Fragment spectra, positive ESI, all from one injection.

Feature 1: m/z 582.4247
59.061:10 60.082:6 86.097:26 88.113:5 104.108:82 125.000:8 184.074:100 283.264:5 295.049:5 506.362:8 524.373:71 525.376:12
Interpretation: Small ions: 104.108 C5H14NO+, 86.097 C5H12N+, 60.082 C3H10N+, 59.061 C2H7N2+. Eluted at 5.2 min.

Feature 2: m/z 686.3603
57.071:10[C4H9+] 59.061:12 73.029:8[C3H5O2+] 73.048:16 83.050:34[C5H7O+] 91.058:27 91.932:8 107.050:9[C7H7O+] 113.000:10[CH6O4P+] 147.117:11[C11H15+] 165.032:12[C5H10O4P+] 167.056:10[C5H11O6+] 181.027:8[C5H10O5P+] 189.032:11[C7H10O4P+] 195.042:100[C6H12O5P+] 198.993:43[C4H9O5P2+] 225.044:10[C7H15O4P2+] 239.048:7 251.047:16 279.124:19[C15H19O5+] 307.110:9 331.087:36[C14H21O5P2+] 359.028:11 360.030:7 361.027:9 369.184:11[C19H30O5P+] 387.149:12 430.090:9 431.091:11[C17H23NO8P2+•] 445.185:12 557.204:15 575.172:12 613.271:16[C30H47O9P2+ (C4H11N lost)] 631.237:23 669.333:58[C34H55O9P2+ (NH3 lost)] 670.341:16[C34H56O9P2+•]
Interpretation: Likely formula C34H54O9P2 ([M+NH4]+, ion C34H58NO9P2+). A better scan would help confirm this. Eluted at 5.2 min.

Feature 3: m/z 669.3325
57.071:7[C4H9+] 59.061:32 69.071:6[C5H9+] 83.050:56[C5H7O+] 89.060:4 91.933:18 99.027:5 102.128:4 113.000:15[CH6O4P+] 119.086:13[C9H11+] 147.117:5[C11H15+] 165.031:13[C5H10O4P+] 181.027:47[C5H10O5P+] 189.032:15[C7H10O4P+] 195.042:100[C6H12O5P+] 227.048:7[C10H12O4P+] 237.164:18 245.094:7[C11H18O4P+] 251.048:13 283.109:4 283.262:5 307.112:6 313.122:31[C15H22O5P+] 363.173:5 369.183:31[C19H30O5P+] 557.205:20 597.221:12 613.272:36[C30H47O9P2+ (C4H8 lost)] 614.271:5 653.284:15 669.332:66[C34H55O9P2+ (precursor)]
Interpretation: Likely formula C34H54O9P2 ([M+H]+, ion C34H55O9P2+). A better scan would help confirm this. Eluted at 5.1 min.
Structure candidates for C34H54O9P2 [M+H]+, most likely first: COP(=O)(OCC1(CO)COP(=O)(Oc2ccc(C(C)(C)C)cc2C(C)(C)C)OC1)Oc1ccc(C(C)(C)C)cc1C(C)(C)C (in silico), p=15%; none of these, p=85%

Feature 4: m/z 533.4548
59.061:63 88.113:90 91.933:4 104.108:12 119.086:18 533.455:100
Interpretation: The ion is C32H62NaO4+. Another ion of the same compound would help confirm this. Much of the strong signal is not assigned to this ion. Eluted at 5.1 min.

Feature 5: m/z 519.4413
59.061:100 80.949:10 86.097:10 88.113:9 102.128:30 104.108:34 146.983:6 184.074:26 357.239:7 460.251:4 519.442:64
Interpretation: Small ions: 104.108 C5H14NO+, 102.128 C6H16N+, 88.113 C5H14N+, 86.097 C5H12N+, 59.061 C2H7N2+. Eluted at 5.2 min.

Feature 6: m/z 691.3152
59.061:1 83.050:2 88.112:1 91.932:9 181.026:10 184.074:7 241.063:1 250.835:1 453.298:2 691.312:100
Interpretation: Small ions: 88.112 C5H14N+, 59.061 C2H7N2+. Eluted at 5.3 min.

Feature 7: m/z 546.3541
86.097:21[C5H12N+] 104.108:100[C5H14NO+] 146.982:22[C2H5NaO4P+] 341.306:9[C21H41O3+] 487.281:49[C23H45NaO7P+ (C3H9N lost)] 488.285:8 546.355:53[C26H54NNaO7P+ (precursor)]
Interpretation: Likely formula C26H54NO7P ([M+Na]+, ion C26H54NNaO7P+). Likely class: Glycerophospholipids. Eluted at 5.2 min.

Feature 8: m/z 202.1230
174.092:41[C11H12NO+ (C2H4 lost)] 175.095:3 202.123:100[C13H16NO+ (precursor)]
Interpretation: [M+H]+ of C13H15NO; best candidate, uncertain: 6-ethoxy-2,4-dimethylquinoline, CCOc1ccc2nc(C)cc(C)c2c1. Likely class: Quinolines and derivatives. Eluted at 5.2 min.
Structure candidates for C13H15NO [M+H]+, most likely first: 6-ethoxy-2,4-dimethylquinoline, CCOc1ccc2nc(C)cc(C)c2c1, p=67%; none of these, p=33%

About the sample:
Species: Homo sapiens
MS platform: Q-Exactive
Preparation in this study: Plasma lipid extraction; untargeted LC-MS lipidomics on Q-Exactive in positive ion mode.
Clinical group: normal control
Method: positive mode LC-MS, Q-Exactive
Material: plasma
Dataset: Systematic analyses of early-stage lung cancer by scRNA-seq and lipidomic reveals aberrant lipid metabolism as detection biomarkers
